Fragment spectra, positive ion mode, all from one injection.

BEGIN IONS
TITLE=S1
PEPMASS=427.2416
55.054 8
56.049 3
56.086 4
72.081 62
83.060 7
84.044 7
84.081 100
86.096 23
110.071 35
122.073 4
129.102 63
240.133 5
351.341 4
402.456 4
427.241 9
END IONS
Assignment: By mass alone: 129.102 C6H13N2O+, 110.071 C5H8N3+, 86.096 C5H12N+, 84.081 C5H10N+, 84.044 C4H6NO+, 83.060 C4H7N2+, 72.081 C4H10N+, 55.054 C4H7+. Possible markers: 110.071 (histidine immonium), 86.096 (leucine or isoleucine immonium), 84.081 (lysine or pipecolate immonium). It comes off at 183 s.

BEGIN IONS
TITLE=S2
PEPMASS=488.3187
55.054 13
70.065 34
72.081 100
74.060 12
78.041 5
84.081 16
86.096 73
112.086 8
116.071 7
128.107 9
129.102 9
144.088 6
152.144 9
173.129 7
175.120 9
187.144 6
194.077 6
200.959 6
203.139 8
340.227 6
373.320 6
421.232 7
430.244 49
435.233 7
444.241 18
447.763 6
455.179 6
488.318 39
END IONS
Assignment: By mass alone: 173.129 C8H17N2O2+, 152.144 C10H18N+, 129.102 C6H13N2O+, 128.107 C7H14NO+, 116.071 C5H10NO2+, 112.086 C5H10N3+, 86.096 C5H12N+, 84.081 C5H10N+, 74.060 C3H8NO+, 72.081 C4H10N+, 70.065 C4H8N+, 55.054 C4H7+. Possible markers: 86.096 (leucine or isoleucine immonium), 84.081 (lysine or pipecolate immonium), 70.065 (proline immonium). It comes off at 191 s.

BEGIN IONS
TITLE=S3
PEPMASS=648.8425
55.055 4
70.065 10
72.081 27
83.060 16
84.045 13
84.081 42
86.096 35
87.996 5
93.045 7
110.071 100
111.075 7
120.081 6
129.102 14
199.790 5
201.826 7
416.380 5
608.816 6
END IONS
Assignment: By mass alone: 120.081 C8H10N+, 110.071 C5H8N3+, 93.045 C5H5N2+, 86.096 C5H12N+, 84.081 C5H10N+, 84.045 C4H6NO+, 83.060 C4H7N2+, 72.081 C4H10N+, 70.065 C4H8N+. Possible markers: 110.071 (histidine immonium), 86.096 (leucine or isoleucine immonium), 84.081 (lysine or pipecolate immonium). It comes off at 232 s.

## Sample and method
Source: Mus musculus
Mass spectrometer: Q Exactive
Preparation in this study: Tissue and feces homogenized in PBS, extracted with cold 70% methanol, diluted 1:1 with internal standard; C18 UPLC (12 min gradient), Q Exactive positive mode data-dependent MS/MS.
Extract: 70% methanol
Material: gallbladder
Dataset: BAAT knockout mouse metabolome
Repository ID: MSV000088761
